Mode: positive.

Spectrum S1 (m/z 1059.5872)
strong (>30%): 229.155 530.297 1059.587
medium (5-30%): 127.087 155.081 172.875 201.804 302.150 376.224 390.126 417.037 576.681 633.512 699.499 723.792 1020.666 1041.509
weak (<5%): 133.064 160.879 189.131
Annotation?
Ion formula C54H79N10O12+; adduct and structure open. Class: Polypeptides. (p = 0.96). It comes off at 6.3 min.
Peak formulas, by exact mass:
  127.087: C6H11N2O+
  133.064: C9H9O+
  155.081: C7H11N2O2+
  229.155: C11H21N2O3+
  302.150: C16H20N3O3+
  1059.587: precursor

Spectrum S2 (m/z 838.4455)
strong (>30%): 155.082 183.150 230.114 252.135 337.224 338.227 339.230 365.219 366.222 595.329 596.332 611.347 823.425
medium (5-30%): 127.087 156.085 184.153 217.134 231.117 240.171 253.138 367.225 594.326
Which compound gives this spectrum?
[M+H]+ of C41H59N9O10; a weak lead is CCC(C)C(NC(=O)C1CCCN1C(=O)CNC(=O)C1CCCN1C(=O)C(Cc1ccccc1)NC(=O)C1CCCN1)C(=O)N1CCCC1C(=O)NC(CC(N)=O)C(=O)O or something close to it. (p = 0.51). It comes off at 6.4 min.
Candidates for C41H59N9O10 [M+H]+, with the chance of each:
  CCC(C)C(NC(=O)C1CCCN1C(=O)CNC(=O)C1CCCN1C(=O)C(Cc1ccccc1)NC(=O)C1CCCN1)C(=O)N1CCCC1C(=O)NC(CC(N)=O)C(=O)O (11%)
  something else (89%)
Peak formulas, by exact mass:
  127.087: C6H11N2O+
  155.082: C7H11N2O2+
  183.150: C10H19N2O+
  217.134: C13H17N2O+
  231.117: C18H15+
  240.171: C12H22N3O2+
  252.135: C12H18N3O3+
  337.224: C17H29N4O3+
  365.219: C19H25N8+

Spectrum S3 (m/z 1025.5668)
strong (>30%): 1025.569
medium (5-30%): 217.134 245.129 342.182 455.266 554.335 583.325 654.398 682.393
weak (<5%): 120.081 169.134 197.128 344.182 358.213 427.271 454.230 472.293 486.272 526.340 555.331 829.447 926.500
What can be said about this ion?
Best ion formula, uncertain: C50H77N10O13+. (p = 0.51). It comes off at 6.5 min.
Peak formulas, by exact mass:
  120.081: C8H10N+
  169.134: C9H17N2O+
  197.128: C10H17N2O2+
  217.134: C13H17N2O+
  245.129: C14H17N2O2+
  342.182: C19H24N3O3+
  358.213: C20H28N3O3+
  427.271: C24H35N4O3+
  1025.569: precursor

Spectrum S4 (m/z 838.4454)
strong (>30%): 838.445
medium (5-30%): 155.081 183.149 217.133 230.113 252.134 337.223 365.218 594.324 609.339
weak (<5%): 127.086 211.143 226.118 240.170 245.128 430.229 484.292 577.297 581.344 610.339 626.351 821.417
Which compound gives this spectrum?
[M+H]+ of C41H59N9O10; a weak lead is CCC(C)C(NC(=O)C1CCCN1C(=O)CNC(=O)C1CCCN1C(=O)C(Cc1ccccc1)NC(=O)C1CCCN1)C(=O)N1CCCC1C(=O)NC(CC(N)=O)C(=O)O or something close to it. Class: Peptidomimetics. (p = 0.50). It comes off at 6.5 min.
Candidates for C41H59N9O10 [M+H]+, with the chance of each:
  CCC(C)C(NC(=O)C1CCCN1C(=O)CNC(=O)C1CCCN1C(=O)C(Cc1ccccc1)NC(=O)C1CCCN1)C(=O)N1CCCC1C(=O)NC(CC(N)=O)C(=O)O (46%)
  CC(C)CC(NC(=O)C1CCCN1C(=O)CNC(=O)C1CCCN1C(=O)C(Cc1ccccc1)NC(=O)C1CCCN1)C(=O)N1CCCC1C(=O)NC(CC(N)=O)C(=O)O (in silico) (5%)
  something else (49%)
Peak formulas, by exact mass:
  127.086: C6H11N2O+
  155.081: C7H11N2O2+
  183.149: C10H19N2O+
  211.143: C11H19N2O2+
  217.133: C13H17N2O+
  226.118: C10H16N3O3+
  230.113: C9H16N3O4+
  240.170: C12H22N3O2+
  245.128: C14H17N2O2+
  252.134: C12H18N3O3+
  337.223: C17H29N4O3+
  365.218: C18H29N4O4+
  577.297: C27H41N6O8+
  594.324: C27H44N7O8+
  626.351: C28H48N7O9+
  821.417: C41H57N8O10+
  838.445: precursor

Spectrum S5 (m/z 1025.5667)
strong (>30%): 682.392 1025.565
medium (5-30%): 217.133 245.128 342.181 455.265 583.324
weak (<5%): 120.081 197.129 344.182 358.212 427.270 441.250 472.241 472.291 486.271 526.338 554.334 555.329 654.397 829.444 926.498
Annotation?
Best ion formula, uncertain: C50H77N10O13+. (p = 0.51). It comes off at 6.5 min.
Peak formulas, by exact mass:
  120.081: C8H10N+
  197.129: C10H17N2O2+
  217.133: C13H17N2O+
  245.128: C14H17N2O2+
  342.181: C19H24N3O3+
  358.212: C20H28N3O3+
  427.270: C24H35N4O3+
  829.444: C40H61N8O11+
  926.498: C45H68N9O12+
  1025.565: precursor

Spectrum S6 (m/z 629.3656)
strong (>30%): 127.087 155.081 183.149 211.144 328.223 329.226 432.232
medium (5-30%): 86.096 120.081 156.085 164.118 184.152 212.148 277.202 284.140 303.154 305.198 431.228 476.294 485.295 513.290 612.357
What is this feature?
[M+H]+ of C32H48N6O7; a weak lead is CCC(C)C(NC(=O)C1CCCN1C(=O)C(Cc1ccccc1)NC(=O)C1CCCN1C(=O)CN)C(=O)NC(C(=O)O)C(C)C or something close to it. (p = 0.51). It comes off at 6.5 min.
Candidates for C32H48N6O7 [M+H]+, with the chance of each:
  CCC(C)C(NC(=O)C1CCCN1C(=O)C(Cc1ccccc1)NC(=O)C1CCCN1C(=O)CN)C(=O)NC(C(=O)O)C(C)C (35%)
  CC(C)CC(NC(=O)C1CCCN1C(=O)C(Cc1ccccc1)NC(=O)C1CCCN1C(=O)CN)C(=O)NC(C(=O)O)C(C)C (in silico) (5%)
  something else (60%)
Peak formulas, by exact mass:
  86.096: C5H12N+
  120.081: C8H10N+
  127.087: C6H11N2O+
  155.081: C7H11N2O2+
  164.118: C9H14N3+
  183.149: C10H19N2O+
  211.144: C11H19N2O2+
  277.202: C15H25N4O+
  284.140: C16H18N3O2+
  305.198: C16H25N4O2+
  328.223: C16H30N3O4+
  329.226: C25H29+
  431.228: C22H31N4O5+
  432.232: C17H32N6O7+•
  476.294: C20H40N6O7+•
  485.295: C23H41N4O7+

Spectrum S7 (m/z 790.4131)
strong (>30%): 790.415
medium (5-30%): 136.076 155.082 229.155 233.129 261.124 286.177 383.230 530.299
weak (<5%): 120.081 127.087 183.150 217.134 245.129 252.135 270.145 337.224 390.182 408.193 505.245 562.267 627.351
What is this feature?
Likely CCC(C)C(NC(=O)C1CCCN1C(=O)CNC(=O)C1CCCN1C(=O)C(Cc1ccccc1)NC(=O)C1CCCN1C(=O)C(N)Cc1ccc(O)cc1)C(=O)O or a close isomer (C41H55N7O9, [M+H]+). (p = 0.72). It comes off at 6.6 min.
Candidates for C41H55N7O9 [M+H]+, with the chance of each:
  CCC(C)C(NC(=O)C1CCCN1C(=O)CNC(=O)C1CCCN1C(=O)C(Cc1ccccc1)NC(=O)C1CCCN1C(=O)C(N)Cc1ccc(O)cc1)C(=O)O (72%)
  something else (28%)
Peak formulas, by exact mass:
  120.081: C8H10N+
  127.087: C6H11N2O+
  136.076: C8H10NO+
  155.082: C7H11N2O2+
  183.150: C10H19N2O+
  217.134: C13H17N2O+
  229.155: C11H21N2O3+
  233.129: C13H17N2O2+
  245.129: C14H17N2O2+
  252.135: C12H18N3O3+
  261.124: C14H17N2O3+
  337.224: C17H29N4O3+
  790.415: precursor

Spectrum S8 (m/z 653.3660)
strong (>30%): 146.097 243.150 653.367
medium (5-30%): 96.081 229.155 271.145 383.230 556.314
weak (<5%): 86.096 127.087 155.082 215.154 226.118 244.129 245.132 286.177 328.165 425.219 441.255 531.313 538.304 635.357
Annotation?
Best ion formula, uncertain: C34H49N6O7+. Another ion of the same compound would help confirm this. (p = 0.62). It comes off at 6.7 min.
Peak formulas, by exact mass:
  86.096: C5H12N+
  96.081: C6H10N+
  127.087: C6H11N2O+
  146.097: C10H12N+
  155.082: C7H11N2O2+
  215.154: C14H19N2+
  226.118: C10H16N3O3+
  229.155: C11H21N2O3+
  243.150: C15H19N2O+
  244.129: C10H18N3O4+
  245.132: C19H17+
  271.145: C16H19N2O2+
  286.177: C13H24N3O4+
  328.165: C18H22N3O3+
  383.230: C20H33NO6+•
  425.219: C25H31NO5+•
  441.255: C29H33N2O2+
  635.357: C34H47N6O6+
  653.367: precursor

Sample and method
Acquired on: Orbitrap Fusion Lumos
Preparation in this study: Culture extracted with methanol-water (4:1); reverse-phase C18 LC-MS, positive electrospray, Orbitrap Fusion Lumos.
Treatment: cholic acid and deoxycholic acid without GR-7
Run type: medium control
Material: culture
Method: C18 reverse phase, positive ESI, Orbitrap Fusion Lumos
Extract: methanol-water (4:1)
Project: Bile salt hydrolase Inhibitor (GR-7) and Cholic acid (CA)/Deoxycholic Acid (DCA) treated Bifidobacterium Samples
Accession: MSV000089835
